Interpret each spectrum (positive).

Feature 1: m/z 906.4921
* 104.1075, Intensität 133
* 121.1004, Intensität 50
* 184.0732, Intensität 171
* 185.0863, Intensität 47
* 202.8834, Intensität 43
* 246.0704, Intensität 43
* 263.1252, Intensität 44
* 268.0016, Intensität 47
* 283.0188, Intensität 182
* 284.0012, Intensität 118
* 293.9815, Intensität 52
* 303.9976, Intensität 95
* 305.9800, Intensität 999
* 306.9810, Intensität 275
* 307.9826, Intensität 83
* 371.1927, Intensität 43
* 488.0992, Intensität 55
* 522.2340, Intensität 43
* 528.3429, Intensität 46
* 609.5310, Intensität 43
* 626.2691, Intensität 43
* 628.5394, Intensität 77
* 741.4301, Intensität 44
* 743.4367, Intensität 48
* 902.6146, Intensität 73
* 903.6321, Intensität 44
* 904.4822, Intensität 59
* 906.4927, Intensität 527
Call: Formula: undetermined. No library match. Retention 13.3 min.

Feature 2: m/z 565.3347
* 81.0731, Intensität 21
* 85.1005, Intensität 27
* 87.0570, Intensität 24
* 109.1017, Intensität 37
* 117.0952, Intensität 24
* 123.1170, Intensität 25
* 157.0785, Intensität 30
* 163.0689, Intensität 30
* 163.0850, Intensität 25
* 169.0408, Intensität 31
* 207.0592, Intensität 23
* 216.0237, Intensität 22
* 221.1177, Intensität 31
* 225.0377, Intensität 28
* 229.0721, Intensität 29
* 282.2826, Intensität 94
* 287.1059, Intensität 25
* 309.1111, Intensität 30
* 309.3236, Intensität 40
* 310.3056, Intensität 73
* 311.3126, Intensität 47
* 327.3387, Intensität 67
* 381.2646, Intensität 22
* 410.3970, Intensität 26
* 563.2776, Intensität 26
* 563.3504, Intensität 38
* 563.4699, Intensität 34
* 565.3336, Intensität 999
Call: Formula: undetermined. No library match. Retention 13.4 min.

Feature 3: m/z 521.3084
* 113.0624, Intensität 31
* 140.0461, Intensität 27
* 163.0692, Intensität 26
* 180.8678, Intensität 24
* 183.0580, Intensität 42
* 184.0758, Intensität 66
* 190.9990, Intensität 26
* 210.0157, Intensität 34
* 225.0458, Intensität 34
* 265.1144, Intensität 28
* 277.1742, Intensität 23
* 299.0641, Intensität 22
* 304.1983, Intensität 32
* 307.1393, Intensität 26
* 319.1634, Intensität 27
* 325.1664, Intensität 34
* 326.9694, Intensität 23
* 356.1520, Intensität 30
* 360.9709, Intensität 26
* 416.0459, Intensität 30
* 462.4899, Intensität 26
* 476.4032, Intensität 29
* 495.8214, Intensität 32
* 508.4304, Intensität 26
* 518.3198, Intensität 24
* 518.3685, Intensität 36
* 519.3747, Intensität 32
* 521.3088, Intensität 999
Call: Reads as siloxane background ion. This scan alone may not settle the call. Retention 13.4 min.

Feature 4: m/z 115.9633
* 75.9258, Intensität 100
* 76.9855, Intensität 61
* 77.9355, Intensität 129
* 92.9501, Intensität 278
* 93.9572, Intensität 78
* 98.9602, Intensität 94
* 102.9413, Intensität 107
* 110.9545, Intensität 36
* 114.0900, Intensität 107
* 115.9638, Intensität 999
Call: Reads as inorganic or metal-containing ion. Retention 13.5 min.

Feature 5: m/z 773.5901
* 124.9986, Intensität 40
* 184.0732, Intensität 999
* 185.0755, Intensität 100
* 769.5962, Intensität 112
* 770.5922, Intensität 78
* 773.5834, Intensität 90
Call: Tentative composition C43H83NO8P+. Retention 13.5 min.

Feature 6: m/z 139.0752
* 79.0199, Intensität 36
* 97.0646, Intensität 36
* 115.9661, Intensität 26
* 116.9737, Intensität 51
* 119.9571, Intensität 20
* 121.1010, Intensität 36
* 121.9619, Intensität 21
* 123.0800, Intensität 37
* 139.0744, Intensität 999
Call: Tentative composition C8H11O2+. This scan alone may not settle the call. Retention 13.6 min.

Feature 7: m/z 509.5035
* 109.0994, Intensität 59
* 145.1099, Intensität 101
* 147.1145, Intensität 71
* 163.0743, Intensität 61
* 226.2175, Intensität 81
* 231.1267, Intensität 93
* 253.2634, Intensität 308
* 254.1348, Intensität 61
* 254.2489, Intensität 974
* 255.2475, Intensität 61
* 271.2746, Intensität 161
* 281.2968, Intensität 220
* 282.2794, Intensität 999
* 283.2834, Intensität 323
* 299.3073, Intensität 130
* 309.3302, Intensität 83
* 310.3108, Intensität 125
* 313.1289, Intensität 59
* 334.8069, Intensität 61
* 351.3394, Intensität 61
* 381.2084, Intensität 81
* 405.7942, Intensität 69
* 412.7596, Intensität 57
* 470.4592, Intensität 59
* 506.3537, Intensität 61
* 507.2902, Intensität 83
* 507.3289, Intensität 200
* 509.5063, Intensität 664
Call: C32H65N2O2+; most likely C32H64N2O2 as [M+H]+. No structure assigned. Likely class: Fatty Acyls. Retention 13.6 min.
Assigned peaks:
- m/z 226.2175 C14H28NO+
- m/z 253.2634 C16H33N2+
- m/z 254.2489 C16H32NO+
- m/z 271.2746 C16H35N2O+
- m/z 282.2794 C18H36NO+
- m/z 299.3073 C18H39N2O+
- m/z 310.3108 C20H40NO+
- m/z 509.5063 C32H65N2O2+ precursor
Possible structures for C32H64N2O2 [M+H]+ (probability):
- N-[2-(tetradecanoylamino)ethyl]hexadecanamide, CCCCCCCCCCCCCCCC(=O)NCCNC(=O)CCCCCCCCCCCCC: 0.50
- something else: 0.50

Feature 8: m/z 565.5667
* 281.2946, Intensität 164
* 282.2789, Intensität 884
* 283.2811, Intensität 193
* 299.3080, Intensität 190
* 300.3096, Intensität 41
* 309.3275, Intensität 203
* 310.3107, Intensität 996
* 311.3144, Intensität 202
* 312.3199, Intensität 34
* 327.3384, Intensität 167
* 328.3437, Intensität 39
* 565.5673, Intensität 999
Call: [M+H]+ of C36H72N2O2; probably N-[2-(hexadecanoylamino)ethyl]octadecanamide, CCCCCCCCCCCCCCCCCC(=O)NCCNC(=O)CCCCCCCCCCCCCCC or a near isomer. Likely class: Fatty Acyls. Retention 13.6 min.
Assigned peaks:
- m/z 281.2946 C18H37N2+
- m/z 282.2789 C18H36NO+
- m/z 309.3275 C20H41N2+
- m/z 310.3107 C20H40NO+
- m/z 327.3384 C20H43N2O+
- m/z 565.5673 C36H73N2O2+ precursor
Possible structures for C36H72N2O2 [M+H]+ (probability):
- N-[2-(hexadecanoylamino)ethyl]octadecanamide, CCCCCCCCCCCCCCCCCC(=O)NCCNC(=O)CCCCCCCCCCCCCCC: 0.73
- something else: 0.27

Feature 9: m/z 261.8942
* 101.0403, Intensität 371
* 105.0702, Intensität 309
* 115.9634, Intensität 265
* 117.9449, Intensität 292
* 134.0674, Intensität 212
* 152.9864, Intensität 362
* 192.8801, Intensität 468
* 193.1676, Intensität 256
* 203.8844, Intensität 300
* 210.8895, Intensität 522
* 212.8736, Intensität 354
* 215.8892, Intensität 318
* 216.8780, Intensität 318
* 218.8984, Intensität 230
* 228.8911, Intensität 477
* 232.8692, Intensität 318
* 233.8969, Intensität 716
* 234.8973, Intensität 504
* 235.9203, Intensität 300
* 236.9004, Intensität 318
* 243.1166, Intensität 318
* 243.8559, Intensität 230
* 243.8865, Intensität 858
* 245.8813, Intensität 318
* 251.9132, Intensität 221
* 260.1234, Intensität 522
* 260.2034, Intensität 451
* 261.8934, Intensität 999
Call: Reads as inorganic or metal-containing ion. Retention 13.7 min.

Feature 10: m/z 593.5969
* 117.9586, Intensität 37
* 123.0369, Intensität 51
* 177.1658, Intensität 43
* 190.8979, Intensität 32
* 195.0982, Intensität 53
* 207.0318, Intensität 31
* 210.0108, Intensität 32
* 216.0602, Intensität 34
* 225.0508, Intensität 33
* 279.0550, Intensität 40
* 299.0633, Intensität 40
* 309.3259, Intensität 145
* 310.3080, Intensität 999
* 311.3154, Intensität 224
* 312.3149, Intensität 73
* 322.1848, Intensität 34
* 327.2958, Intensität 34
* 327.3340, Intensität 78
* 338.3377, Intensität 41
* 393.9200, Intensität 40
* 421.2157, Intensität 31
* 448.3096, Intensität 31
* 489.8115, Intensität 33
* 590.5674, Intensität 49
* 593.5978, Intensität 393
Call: Tentative composition C38H77N2O2+. Retention 13.7 min.

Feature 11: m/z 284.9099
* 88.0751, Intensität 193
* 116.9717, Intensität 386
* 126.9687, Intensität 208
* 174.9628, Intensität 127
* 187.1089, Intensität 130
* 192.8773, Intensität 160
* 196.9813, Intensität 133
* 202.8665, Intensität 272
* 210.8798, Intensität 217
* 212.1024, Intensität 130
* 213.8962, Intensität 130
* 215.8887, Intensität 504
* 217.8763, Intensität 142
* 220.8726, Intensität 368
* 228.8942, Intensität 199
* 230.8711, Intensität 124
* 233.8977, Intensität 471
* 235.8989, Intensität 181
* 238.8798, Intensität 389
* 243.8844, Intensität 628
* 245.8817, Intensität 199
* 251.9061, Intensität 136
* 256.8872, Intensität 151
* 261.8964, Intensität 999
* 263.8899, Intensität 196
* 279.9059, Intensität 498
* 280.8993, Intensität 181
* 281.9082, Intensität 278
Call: Reads as inorganic or metal-containing ion. Retention 13.8 min.

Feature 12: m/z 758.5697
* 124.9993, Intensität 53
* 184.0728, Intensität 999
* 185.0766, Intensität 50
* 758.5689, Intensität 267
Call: Tentatively the lipid PC 34:2 (C42H80NO8P, [M+H]+). Retention 13.8 min.
Assigned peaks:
- m/z 124.9993 C2H6O4P+
- m/z 184.0728 C5H15NO4P+

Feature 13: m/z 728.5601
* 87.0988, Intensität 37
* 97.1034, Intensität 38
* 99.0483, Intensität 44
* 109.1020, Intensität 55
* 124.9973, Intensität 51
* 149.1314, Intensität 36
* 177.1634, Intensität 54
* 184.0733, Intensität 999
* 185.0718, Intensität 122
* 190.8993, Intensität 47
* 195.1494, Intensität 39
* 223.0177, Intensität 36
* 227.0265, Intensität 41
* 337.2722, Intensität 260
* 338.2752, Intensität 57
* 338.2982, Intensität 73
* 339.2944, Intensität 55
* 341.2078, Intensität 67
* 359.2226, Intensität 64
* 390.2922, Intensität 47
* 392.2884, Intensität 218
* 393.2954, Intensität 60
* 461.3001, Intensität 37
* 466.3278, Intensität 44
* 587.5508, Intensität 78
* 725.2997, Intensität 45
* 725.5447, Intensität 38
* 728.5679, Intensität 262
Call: Tentative composition C41H79NO7P+. Likely class: Glycerophospholipids. Retention 13.8 min.
Assigned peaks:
- m/z 109.1020 C8H13+
- m/z 177.1634 C13H21+
- m/z 184.0733 C5H15NO4P+
- m/z 337.2722 C21H37O3+
- m/z 341.2078 C15H34O6P+
- m/z 359.2226 C22H31O4+
- m/z 466.3278 C23H49NO6P+
- m/z 587.5508 C36H76O3P+

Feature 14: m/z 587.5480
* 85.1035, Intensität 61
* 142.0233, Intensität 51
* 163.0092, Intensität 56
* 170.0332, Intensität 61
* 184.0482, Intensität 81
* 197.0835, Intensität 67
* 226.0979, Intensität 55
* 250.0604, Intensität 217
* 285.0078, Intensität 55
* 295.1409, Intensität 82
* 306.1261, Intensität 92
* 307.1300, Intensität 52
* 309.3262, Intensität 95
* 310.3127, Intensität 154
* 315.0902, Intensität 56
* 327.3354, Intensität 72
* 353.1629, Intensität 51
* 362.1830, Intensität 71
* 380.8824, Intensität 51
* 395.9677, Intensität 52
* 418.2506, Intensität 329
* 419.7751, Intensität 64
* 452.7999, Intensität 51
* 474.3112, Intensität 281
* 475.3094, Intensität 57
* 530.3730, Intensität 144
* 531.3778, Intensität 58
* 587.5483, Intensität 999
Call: Ion formula C36H72N2NaO2+; adduct and structure open. Another ion of the same compound would help confirm this. Retention 13.8 min.

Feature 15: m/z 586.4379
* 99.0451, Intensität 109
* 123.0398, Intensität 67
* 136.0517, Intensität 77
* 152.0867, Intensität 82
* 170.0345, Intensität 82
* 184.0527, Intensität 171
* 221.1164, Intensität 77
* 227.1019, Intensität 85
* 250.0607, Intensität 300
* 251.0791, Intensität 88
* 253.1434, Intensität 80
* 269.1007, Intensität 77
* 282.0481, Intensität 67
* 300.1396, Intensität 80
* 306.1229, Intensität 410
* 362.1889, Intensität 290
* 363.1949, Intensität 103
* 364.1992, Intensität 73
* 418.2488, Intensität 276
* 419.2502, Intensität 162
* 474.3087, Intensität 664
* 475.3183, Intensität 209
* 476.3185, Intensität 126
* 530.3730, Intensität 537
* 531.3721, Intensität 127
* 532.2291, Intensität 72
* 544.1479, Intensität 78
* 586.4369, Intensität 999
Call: Tentative composition C38H56N3O2+. This scan alone may not settle the call. Retention 13.8 min.
Assigned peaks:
- m/z 136.0517 C8H8O2+•
- m/z 184.0527 C12H8O2+•
- m/z 221.1164 C11H15N3O2+•
- m/z 250.0607 C14H8N3O2+
- m/z 300.1396 C21H18NO+
- m/z 306.1229 C18H16N3O2+
- m/z 418.2488 C26H32N3O2+
- m/z 474.3087 C30H40N3O2+
- m/z 475.3183 C30H41N3O2+•
- m/z 530.3730 C34H48N3O2+ (loss of C4H8)
- m/z 586.4369 C38H56N3O2+ precursor

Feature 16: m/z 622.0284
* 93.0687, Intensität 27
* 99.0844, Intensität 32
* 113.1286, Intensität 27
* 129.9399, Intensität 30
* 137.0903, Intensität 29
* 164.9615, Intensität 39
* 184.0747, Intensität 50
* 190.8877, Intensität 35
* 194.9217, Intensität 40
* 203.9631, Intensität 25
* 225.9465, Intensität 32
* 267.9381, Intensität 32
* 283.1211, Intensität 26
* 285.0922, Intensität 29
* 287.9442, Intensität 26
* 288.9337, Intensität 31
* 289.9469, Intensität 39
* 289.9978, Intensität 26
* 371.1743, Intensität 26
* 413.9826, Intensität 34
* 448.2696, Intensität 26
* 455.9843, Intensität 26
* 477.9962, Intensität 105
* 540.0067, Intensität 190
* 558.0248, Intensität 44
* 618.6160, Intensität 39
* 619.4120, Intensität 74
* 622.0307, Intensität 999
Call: Formula: undetermined. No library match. Retention 14.0 min.

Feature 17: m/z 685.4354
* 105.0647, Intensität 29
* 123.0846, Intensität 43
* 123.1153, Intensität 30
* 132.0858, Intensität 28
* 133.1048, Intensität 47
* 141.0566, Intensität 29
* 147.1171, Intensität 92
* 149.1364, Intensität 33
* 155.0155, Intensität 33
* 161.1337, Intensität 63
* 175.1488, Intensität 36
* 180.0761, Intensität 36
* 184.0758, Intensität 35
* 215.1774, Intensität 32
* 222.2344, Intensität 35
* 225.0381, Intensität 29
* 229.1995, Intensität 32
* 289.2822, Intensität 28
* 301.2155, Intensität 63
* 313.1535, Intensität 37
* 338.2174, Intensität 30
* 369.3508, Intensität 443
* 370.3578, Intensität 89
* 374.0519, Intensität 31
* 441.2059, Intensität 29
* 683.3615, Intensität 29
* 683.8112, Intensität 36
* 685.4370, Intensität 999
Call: C42H63NaO4P+; most likely C42H63O4P as [M+Na]+. No structure assigned. Another ion of the same compound would help confirm this. Retention 14.0 min.
Assigned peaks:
- m/z 147.1171 C11H15+
- m/z 175.1488 C13H19+
- m/z 313.1535 C14H27NaO4P+
- m/z 685.4370 C42H63NaO4P+ precursor

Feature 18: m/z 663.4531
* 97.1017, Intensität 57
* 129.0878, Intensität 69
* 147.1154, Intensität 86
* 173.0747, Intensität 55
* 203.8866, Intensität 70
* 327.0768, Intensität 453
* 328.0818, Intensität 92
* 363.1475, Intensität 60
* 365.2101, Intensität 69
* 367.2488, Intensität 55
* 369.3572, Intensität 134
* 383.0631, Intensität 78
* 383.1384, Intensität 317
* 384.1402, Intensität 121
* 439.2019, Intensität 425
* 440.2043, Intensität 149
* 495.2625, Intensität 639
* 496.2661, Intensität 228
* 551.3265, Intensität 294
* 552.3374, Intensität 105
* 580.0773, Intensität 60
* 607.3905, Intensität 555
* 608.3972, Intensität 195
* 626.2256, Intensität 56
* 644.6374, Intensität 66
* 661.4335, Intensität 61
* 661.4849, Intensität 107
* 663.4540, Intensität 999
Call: Ion formula C42H64O4P+; adduct and structure open. This scan alone may not settle the call. Retention 14.0 min.

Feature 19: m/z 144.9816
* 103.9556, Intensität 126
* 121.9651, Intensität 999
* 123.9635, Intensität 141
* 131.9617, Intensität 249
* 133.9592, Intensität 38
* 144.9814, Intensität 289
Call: Reads as inorganic or metal-containing ion. Retention 14.0 min.

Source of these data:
Acquired on: maXis 4G
Run type: blank
Project: Nobel twin study blood plasma
Repository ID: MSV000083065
